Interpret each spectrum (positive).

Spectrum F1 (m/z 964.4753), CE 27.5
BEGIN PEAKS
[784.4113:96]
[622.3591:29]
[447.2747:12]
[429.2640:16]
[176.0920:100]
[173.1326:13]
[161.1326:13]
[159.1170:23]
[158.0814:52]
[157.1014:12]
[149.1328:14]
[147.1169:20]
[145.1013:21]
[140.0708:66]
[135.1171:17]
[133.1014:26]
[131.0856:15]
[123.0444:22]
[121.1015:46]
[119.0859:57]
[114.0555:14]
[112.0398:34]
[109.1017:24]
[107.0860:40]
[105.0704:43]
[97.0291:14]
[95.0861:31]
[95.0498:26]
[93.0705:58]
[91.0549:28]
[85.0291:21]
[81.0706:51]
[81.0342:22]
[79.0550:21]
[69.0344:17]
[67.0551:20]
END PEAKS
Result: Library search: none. Formula: undetermined. Low-mass fragments fit 173.1326 C13H17+, 161.1326 C12H17+, 159.1170 C12H15+, 158.0814 C7H12NO3+, 157.1014 C12H13+, 149.1328 C11H17+, 147.1169 C11H15+, 145.1013 C11H13+, 140.0708 C7H10NO2+, 135.1171 C10H15+, 133.1014 C10H13+, 131.0856 C10H11+, 123.0444 C7H7O2+, 121.1015 C9H13+, 119.0859 C9H11+, 114.0555 C5H8NO2+, 112.0398 C5H6NO2+, 109.1017 C8H13+, 107.0860 C8H11+, 105.0704 C8H9+, 97.0291 C5H5O2+, 95.0861 C7H11+, 95.0498 C6H7O+, 93.0705 C7H9+, 91.0549 C7H7+, 85.0291 C4H5O2+, 81.0706 C6H9+, 81.0342 C5H5O+, 79.0550 C6H7+.

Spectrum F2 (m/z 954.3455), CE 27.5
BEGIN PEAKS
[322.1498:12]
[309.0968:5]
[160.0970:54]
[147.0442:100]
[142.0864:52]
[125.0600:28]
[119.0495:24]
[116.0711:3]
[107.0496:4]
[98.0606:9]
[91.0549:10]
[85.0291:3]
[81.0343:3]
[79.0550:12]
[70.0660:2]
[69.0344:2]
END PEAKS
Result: Ion formula probably C40H60NO25+. (p = 0.57).
Annotated peaks: 79.0550 = C6H7+; 91.0549 = C7H7+; 98.0606 = C5H8NO+; 119.0495 = C8H7O+; 125.0600 = C7H9O2+; 142.0864 = C7H12NO2+; 147.0442 = C9H7O2+; 160.0970 = C7H14NO3+; 309.0968 = C15H17O7+; 322.1498 = C13H24NO8+

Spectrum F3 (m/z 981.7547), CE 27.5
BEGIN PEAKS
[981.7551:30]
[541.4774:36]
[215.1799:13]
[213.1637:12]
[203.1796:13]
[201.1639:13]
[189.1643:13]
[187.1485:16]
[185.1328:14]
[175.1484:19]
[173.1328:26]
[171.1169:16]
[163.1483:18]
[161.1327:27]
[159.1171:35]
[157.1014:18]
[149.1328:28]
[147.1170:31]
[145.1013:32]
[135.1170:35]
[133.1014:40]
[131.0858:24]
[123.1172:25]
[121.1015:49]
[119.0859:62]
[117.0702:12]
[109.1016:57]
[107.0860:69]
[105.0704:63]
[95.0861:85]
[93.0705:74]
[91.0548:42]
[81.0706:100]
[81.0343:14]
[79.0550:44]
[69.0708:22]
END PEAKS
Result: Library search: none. Formula: undetermined. Low-mass fragments fit 173.1328 C13H17+, 171.1169 C13H15+, 163.1483 C12H19+, 161.1327 C12H17+, 159.1171 C12H15+, 157.1014 C12H13+, 149.1328 C11H17+, 147.1170 C11H15+, 145.1013 C11H13+, 135.1170 C10H15+, 133.1014 C10H13+, 131.0858 C10H11+, 123.1172 C9H15+, 121.1015 C9H13+, 119.0859 C9H11+, 117.0702 C9H9+, 109.1016 C8H13+, 107.0860 C8H11+, 105.0704 C8H9+, 95.0861 C7H11+, 93.0705 C7H9+, 91.0548 C7H7+, 81.0706 C6H9+, 81.0343 C5H5O+, 79.0550 C6H7+.

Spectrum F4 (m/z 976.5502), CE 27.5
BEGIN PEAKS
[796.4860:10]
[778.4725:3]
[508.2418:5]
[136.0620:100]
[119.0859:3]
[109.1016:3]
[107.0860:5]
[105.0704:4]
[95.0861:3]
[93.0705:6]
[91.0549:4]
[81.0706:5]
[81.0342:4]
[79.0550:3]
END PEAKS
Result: Ion formula probably C48H82NO19+. Much of the strong signal is not assigned to this ion.

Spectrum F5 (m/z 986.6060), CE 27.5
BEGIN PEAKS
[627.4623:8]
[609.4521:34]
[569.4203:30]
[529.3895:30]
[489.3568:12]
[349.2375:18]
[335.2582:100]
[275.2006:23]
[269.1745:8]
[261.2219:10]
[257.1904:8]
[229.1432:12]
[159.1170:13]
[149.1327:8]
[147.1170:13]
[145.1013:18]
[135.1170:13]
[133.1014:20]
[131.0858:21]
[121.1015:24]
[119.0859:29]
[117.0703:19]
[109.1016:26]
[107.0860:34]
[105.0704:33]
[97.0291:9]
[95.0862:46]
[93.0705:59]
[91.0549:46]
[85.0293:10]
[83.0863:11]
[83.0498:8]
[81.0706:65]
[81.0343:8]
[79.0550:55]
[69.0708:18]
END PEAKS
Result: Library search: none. Formula: undetermined. Low-mass fragments fit 159.1170 C12H15+, 149.1327 C11H17+, 147.1170 C11H15+, 145.1013 C11H13+, 135.1170 C10H15+, 133.1014 C10H13+, 131.0858 C10H11+, 121.1015 C9H13+, 119.0859 C9H11+, 117.0703 C9H9+, 109.1016 C8H13+, 107.0860 C8H11+, 105.0704 C8H9+, 97.0291 C5H5O2+, 95.0862 C7H11+, 93.0705 C7H9+, 91.0549 C7H7+, 83.0863 C6H11+, 83.0498 C5H7O+, 81.0706 C6H9+, 81.0343 C5H5O+, 79.0550 C6H7+.

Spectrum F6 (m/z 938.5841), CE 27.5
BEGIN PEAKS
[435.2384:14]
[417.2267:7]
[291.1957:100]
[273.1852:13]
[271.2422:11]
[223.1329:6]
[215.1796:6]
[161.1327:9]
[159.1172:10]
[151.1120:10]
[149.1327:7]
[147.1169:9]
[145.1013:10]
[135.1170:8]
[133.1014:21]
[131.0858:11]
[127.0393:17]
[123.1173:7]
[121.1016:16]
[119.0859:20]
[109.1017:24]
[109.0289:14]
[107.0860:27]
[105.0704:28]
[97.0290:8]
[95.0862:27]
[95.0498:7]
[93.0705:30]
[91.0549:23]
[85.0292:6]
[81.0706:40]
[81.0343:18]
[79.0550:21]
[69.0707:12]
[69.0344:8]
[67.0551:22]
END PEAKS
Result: Ion formula probably C50H84NO15+. (p = 0.60).
Annotated peaks: 67.0551 = C5H7+; 69.0344 = C4H5O+; 69.0707 = C5H9+; 79.0550 = C6H7+; 81.0343 = C5H5O+; 81.0706 = C6H9+; 85.0292 = C4H5O2+; 91.0549 = C7H7+; 93.0705 = C7H9+; 95.0498 = C6H7O+; 95.0862 = C7H11+; 97.0290 = C5H5O2+; 105.0704 = C8H9+; 107.0860 = C8H11+; 109.0289 = C6H5O2+; 109.1017 = C8H13+; 119.0859 = C9H11+; 121.1016 = C9H13+; 123.1173 = C9H15+; 127.0393 = C6H7O3+; 131.0858 = C10H11+; 133.1014 = C10H13+; 135.1170 = C10H15+; 145.1013 = C11H13+; 147.1169 = C11H15+; 149.1327 = C11H17+; 151.1120 = C10H15O+; 159.1172 = C12H15+; 161.1327 = C12H17+; 215.1796 = C16H23+; 223.1329 = C13H19O3+; 271.2422 = C20H31+; 273.1852 = C18H25O2+; 291.1957 = C18H27O3+; 435.2384 = C24H35O7+

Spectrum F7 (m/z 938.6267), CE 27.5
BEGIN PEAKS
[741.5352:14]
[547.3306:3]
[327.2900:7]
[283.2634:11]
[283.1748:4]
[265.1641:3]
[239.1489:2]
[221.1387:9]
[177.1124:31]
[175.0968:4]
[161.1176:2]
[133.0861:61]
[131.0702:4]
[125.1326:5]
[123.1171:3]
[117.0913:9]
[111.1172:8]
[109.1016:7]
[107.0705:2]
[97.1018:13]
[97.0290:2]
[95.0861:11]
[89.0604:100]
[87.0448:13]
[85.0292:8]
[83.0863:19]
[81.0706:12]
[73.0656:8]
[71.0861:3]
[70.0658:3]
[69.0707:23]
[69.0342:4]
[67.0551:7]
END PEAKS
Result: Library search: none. Formula: undetermined. Low-mass fragments fit 133.0861 C6H13O3+, 117.0913 C6H13O2+, 111.1172 C8H15+, 109.1016 C8H13+, 97.1018 C7H13+, 95.0861 C7H11+, 89.0604 C4H9O2+, 87.0448 C4H7O2+, 85.0292 C4H5O2+, 83.0863 C6H11+, 81.0706 C6H9+.

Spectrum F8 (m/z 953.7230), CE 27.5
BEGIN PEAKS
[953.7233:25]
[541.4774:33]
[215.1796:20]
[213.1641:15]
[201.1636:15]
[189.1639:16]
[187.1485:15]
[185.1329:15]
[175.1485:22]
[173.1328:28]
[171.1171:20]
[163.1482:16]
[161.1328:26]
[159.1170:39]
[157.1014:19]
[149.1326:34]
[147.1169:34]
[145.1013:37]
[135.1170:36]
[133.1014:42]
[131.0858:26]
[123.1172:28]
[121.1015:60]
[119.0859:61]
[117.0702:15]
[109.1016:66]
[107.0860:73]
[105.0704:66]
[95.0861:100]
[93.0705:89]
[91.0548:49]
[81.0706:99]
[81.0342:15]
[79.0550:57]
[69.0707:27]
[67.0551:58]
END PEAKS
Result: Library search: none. Formula: undetermined. Low-mass fragments fit 173.1328 C13H17+, 171.1171 C13H15+, 163.1482 C12H19+, 161.1328 C12H17+, 159.1170 C12H15+, 157.1014 C12H13+, 149.1326 C11H17+, 147.1169 C11H15+, 145.1013 C11H13+, 135.1170 C10H15+, 133.1014 C10H13+, 131.0858 C10H11+, 123.1172 C9H15+, 121.1015 C9H13+, 119.0859 C9H11+, 117.0702 C9H9+, 109.1016 C8H13+, 107.0860 C8H11+, 105.0704 C8H9+, 95.0861 C7H11+, 93.0705 C7H9+, 91.0548 C7H7+, 81.0706 C6H9+, 81.0342 C5H5O+, 79.0550 C6H7+.

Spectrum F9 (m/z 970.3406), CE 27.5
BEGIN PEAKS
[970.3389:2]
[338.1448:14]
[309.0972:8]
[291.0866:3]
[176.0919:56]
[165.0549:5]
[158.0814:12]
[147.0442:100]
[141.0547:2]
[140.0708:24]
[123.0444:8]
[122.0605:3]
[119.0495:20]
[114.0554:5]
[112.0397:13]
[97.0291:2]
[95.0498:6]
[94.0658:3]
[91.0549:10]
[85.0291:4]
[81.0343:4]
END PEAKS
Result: Ion formula probably C40H60NO26+. (p = 0.77).
Annotated peaks: 85.0291 = C4H5O2+; 91.0549 = C7H7+; 95.0498 = C6H7O+; 112.0397 = C5H6NO2+; 114.0554 = C5H8NO2+; 119.0495 = C8H7O+; 123.0444 = C7H7O2+; 140.0708 = C7H10NO2+; 147.0442 = C9H7O2+; 158.0814 = C7H12NO3+; 165.0549 = C9H9O3+; 176.0919 = C7H14NO4+; 309.0972 = C15H17O7+; 338.1448 = C13H24NO9+; 970.3389 = C40H60NO26+ precursor

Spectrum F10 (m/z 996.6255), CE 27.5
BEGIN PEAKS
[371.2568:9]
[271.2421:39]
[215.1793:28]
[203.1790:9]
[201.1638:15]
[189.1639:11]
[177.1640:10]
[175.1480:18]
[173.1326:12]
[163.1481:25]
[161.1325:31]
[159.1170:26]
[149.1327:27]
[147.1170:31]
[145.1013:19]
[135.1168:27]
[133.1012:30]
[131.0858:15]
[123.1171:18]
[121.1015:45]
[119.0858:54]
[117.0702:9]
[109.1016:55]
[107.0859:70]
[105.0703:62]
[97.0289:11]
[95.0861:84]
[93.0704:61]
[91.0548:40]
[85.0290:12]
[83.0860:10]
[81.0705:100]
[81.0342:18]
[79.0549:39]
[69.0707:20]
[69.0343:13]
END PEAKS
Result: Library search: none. Formula: undetermined. Low-mass fragments fit 173.1326 C13H17+, 163.1481 C12H19+, 161.1325 C12H17+, 159.1170 C12H15+, 149.1327 C11H17+, 147.1170 C11H15+, 145.1013 C11H13+, 135.1168 C10H15+, 133.1012 C10H13+, 131.0858 C10H11+, 123.1171 C9H15+, 121.1015 C9H13+, 119.0858 C9H11+, 117.0702 C9H9+, 109.1016 C8H13+, 107.0859 C8H11+, 105.0703 C8H9+, 97.0289 C5H5O2+, 95.0861 C7H11+, 93.0704 C7H9+, 91.0548 C7H7+, 85.0290 C4H5O2+, 83.0860 C6H11+, 81.0705 C6H9+, 81.0342 C5H5O+, 79.0549 C6H7+, 69.0343 C4H5O+.

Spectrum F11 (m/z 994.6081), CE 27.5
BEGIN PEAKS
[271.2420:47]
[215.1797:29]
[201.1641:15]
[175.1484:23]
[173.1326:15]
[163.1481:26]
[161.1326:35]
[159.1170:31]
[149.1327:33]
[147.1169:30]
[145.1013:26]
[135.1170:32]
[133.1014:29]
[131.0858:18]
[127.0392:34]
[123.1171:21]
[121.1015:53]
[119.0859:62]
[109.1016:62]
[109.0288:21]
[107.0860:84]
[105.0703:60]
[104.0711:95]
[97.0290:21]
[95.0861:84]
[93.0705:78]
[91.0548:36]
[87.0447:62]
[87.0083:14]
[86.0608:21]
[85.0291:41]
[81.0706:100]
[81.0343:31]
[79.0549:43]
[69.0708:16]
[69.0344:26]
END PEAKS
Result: Ion formula probably C53H88NO16+. (p = 0.76).
Annotated peaks: 69.0344 = C4H5O+; 69.0708 = C5H9+; 79.0549 = C6H7+; 81.0343 = C5H5O+; 81.0706 = C6H9+; 85.0291 = C4H5O2+; 87.0083 = C3H3O3+; 87.0447 = C4H7O2+; 91.0548 = C7H7+; 93.0705 = C7H9+; 95.0861 = C7H11+; 97.0290 = C5H5O2+; 105.0703 = C8H9+; 107.0860 = C8H11+; 109.0288 = C6H5O2+; 109.1016 = C8H13+; 119.0859 = C9H11+; 121.1015 = C9H13+; 123.1171 = C9H15+; 127.0392 = C6H7O3+; 131.0858 = C10H11+; 133.1014 = C10H13+; 135.1170 = C10H15+; 145.1013 = C11H13+; 147.1169 = C11H15+; 149.1327 = C11H17+; 159.1170 = C12H15+; 161.1326 = C12H17+; 163.1481 = C12H19+; 173.1326 = C13H17+; 175.1484 = C13H19+; 201.1641 = C15H21+; 215.1797 = C16H23+; 271.2420 = C20H31+

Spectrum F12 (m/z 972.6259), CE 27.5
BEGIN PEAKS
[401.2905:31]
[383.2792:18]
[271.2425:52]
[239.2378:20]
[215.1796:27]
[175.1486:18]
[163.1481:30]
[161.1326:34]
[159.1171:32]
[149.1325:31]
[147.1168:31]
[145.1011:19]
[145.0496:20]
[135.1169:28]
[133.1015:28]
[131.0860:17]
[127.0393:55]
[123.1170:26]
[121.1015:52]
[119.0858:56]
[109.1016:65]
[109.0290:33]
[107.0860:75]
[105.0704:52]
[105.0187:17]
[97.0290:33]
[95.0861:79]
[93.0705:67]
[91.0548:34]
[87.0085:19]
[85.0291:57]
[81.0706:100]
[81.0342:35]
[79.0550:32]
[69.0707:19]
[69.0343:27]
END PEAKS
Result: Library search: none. Formula: undetermined. Low-mass fragments fit 163.1481 C12H19+, 161.1326 C12H17+, 159.1171 C12H15+, 149.1325 C11H17+, 147.1168 C11H15+, 145.1011 C11H13+, 135.1169 C10H15+, 133.1015 C10H13+, 131.0860 C10H11+, 127.0393 C6H7O3+, 123.1170 C9H15+, 121.1015 C9H13+, 119.0858 C9H11+, 109.1016 C8H13+, 109.0290 C6H5O2+, 107.0860 C8H11+, 105.0704 C8H9+, 105.0187 C3H5O4+, 97.0290 C5H5O2+, 95.0861 C7H11+, 93.0705 C7H9+, 91.0548 C7H7+, 87.0085 C3H3O3+, 85.0291 C4H5O2+, 81.0706 C6H9+, 81.0342 C5H5O+, 79.0550 C6H7+.

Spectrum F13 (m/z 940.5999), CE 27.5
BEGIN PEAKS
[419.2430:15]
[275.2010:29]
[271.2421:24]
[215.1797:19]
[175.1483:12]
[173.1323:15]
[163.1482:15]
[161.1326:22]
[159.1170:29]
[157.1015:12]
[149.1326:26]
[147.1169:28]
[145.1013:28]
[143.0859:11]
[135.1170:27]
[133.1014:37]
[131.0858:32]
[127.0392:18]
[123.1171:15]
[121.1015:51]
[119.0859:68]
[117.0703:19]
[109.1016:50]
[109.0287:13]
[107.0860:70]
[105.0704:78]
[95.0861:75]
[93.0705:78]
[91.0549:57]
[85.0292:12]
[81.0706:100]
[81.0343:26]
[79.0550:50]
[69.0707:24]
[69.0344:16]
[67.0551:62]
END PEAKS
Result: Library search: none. Formula: undetermined. Low-mass fragments fit 163.1482 C12H19+, 161.1326 C12H17+, 159.1170 C12H15+, 157.1015 C12H13+, 149.1326 C11H17+, 147.1169 C11H15+, 145.1013 C11H13+, 143.0859 C11H11+, 135.1170 C10H15+, 133.1014 C10H13+, 131.0858 C10H11+, 127.0392 C6H7O3+, 123.1171 C9H15+, 121.1015 C9H13+, 119.0859 C9H11+, 117.0703 C9H9+, 109.1016 C8H13+, 109.0287 C6H5O2+, 107.0860 C8H11+, 105.0704 C8H9+, 95.0861 C7H11+, 93.0705 C7H9+, 91.0549 C7H7+, 85.0292 C4H5O2+, 81.0706 C6H9+, 81.0343 C5H5O+, 79.0550 C6H7+.

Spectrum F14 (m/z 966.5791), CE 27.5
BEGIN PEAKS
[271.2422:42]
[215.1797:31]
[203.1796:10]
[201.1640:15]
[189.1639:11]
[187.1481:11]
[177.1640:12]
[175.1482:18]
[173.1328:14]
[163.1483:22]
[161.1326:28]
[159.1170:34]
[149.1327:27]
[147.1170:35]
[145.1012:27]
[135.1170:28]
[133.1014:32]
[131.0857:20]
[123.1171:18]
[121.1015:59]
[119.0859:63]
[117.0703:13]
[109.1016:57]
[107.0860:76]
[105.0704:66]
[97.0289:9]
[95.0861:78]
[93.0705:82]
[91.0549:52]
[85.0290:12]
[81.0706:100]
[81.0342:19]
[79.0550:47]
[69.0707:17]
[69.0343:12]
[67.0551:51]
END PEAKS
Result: Ion formula probably C51H84NO16+. (p = 0.63).
Annotated peaks: 67.0551 = C5H7+; 69.0343 = C4H5O+; 69.0707 = C5H9+; 79.0550 = C6H7+; 81.0342 = C5H5O+; 81.0706 = C6H9+; 85.0290 = C4H5O2+; 91.0549 = C7H7+; 93.0705 = C7H9+; 95.0861 = C7H11+; 97.0289 = C5H5O2+; 105.0704 = C8H9+; 107.0860 = C8H11+; 109.1016 = C8H13+; 117.0703 = C9H9+; 119.0859 = C9H11+; 121.1015 = C9H13+; 123.1171 = C9H15+; 131.0857 = C10H11+; 133.1014 = C10H13+; 135.1170 = C10H15+; 145.1012 = C11H13+; 147.1170 = C11H15+; 149.1327 = C11H17+; 159.1170 = C12H15+; 161.1326 = C12H17+; 163.1483 = C12H19+; 173.1328 = C13H17+; 175.1482 = C13H19+; 177.1640 = C13H21+; 187.1481 = C14H19+; 189.1639 = C14H21+; 201.1640 = C15H21+; 203.1796 = C15H23+; 215.1797 = C16H23+; 271.2422 = C20H31+

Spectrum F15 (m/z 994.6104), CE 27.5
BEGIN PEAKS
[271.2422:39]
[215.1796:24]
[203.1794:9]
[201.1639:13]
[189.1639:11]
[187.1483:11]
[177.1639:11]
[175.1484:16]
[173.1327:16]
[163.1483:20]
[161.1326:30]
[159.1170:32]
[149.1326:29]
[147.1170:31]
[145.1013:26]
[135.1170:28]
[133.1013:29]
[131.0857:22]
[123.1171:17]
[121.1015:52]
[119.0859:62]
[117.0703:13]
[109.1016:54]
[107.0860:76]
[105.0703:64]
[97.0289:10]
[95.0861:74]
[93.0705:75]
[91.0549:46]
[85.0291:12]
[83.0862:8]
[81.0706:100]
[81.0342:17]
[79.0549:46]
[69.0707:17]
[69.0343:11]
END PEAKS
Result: Likely formula C53H84O16 ([M+NH4]+, ion C53H88NO16+). (p = 0.76).
Annotated peaks: 69.0343 = C4H5O+; 69.0707 = C5H9+; 79.0549 = C6H7+; 81.0342 = C5H5O+; 81.0706 = C6H9+; 83.0862 = C6H11+; 85.0291 = C4H5O2+; 91.0549 = C7H7+; 93.0705 = C7H9+; 95.0861 = C7H11+; 97.0289 = C5H5O2+; 105.0703 = C8H9+; 107.0860 = C8H11+; 109.1016 = C8H13+; 117.0703 = C9H9+; 119.0859 = C9H11+; 121.1015 = C9H13+; 123.1171 = C9H15+; 131.0857 = C10H11+; 133.1013 = C10H13+; 135.1170 = C10H15+; 145.1013 = C11H13+; 147.1170 = C11H15+; 149.1326 = C11H17+; 159.1170 = C12H15+; 161.1326 = C12H17+; 163.1483 = C12H19+; 173.1327 = C13H17+; 175.1484 = C13H19+; 177.1639 = C13H21+; 187.1483 = C14H19+; 189.1639 = C14H21+; 201.1639 = C15H21+; 203.1794 = C15H23+; 215.1796 = C16H23+; 271.2422 = C20H31+

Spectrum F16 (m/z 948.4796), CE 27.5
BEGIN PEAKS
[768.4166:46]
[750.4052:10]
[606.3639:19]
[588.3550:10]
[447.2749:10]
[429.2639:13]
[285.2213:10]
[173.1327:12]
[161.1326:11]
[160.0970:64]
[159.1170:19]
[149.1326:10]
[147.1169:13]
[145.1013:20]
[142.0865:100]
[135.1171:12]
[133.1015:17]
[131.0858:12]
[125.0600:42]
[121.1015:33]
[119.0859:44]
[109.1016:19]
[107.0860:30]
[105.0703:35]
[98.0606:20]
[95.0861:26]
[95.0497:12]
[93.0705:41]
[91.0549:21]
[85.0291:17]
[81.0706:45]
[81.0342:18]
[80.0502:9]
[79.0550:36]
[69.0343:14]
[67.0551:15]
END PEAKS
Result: Ion formula probably C45H74NO20+. (p = 0.83).
Annotated peaks: 67.0551 = C5H7+; 69.0343 = C4H5O+; 79.0550 = C6H7+; 80.0502 = C5H6N+; 81.0342 = C5H5O+; 81.0706 = C6H9+; 85.0291 = C4H5O2+; 91.0549 = C7H7+; 93.0705 = C7H9+; 95.0497 = C6H7O+; 95.0861 = C7H11+; 98.0606 = C5H8NO+; 105.0703 = C8H9+; 107.0860 = C8H11+; 109.1016 = C8H13+; 119.0859 = C9H11+; 121.1015 = C9H13+; 125.0600 = C7H9O2+; 131.0858 = C10H11+; 133.1015 = C10H13+; 135.1171 = C10H15+; 142.0865 = C7H12NO2+; 145.1013 = C11H13+; 147.1169 = C11H15+; 149.1326 = C11H17+; 159.1170 = C12H15+; 160.0970 = C7H14NO3+; 161.1326 = C12H17+; 173.1327 = C13H17+; 285.2213 = C20H29O+; 429.2639 = C26H37O5+; 447.2749 = C26H39O6+; 588.3550 = C33H50NO8+; 606.3639 = C33H52NO9+; 750.4052 = C36H62O16+•

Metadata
Source given for the study: Lycium chinense
Instrument: Q Exactive
Study: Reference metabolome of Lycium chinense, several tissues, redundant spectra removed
